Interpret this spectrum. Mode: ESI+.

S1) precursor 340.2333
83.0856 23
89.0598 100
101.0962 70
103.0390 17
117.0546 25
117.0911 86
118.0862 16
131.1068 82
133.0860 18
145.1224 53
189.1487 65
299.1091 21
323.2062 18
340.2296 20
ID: C15H34NO7+; most likely C15H30O7 as [M+NH4]+. No structure assigned. It comes off at 6.8 min.
Peak formulas, by exact mass: 340.2296 = precursor | 323.2062 = C15H31O7+ | 189.1487 = C10H21O3+ | 145.1224 = C8H17O2+ | 131.1068 = C7H15O2+ | 117.0911 = C6H13O2+ | 117.0546 = C5H9O3+ | 103.0390 = C4H7O3+ | 101.0962 = C6H13O+ | 89.0598 = C4H9O2+ | 83.0856 = C6H11+

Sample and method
Source given for the study: environmental samples
Mass spectrometer: Q Exactive
Material: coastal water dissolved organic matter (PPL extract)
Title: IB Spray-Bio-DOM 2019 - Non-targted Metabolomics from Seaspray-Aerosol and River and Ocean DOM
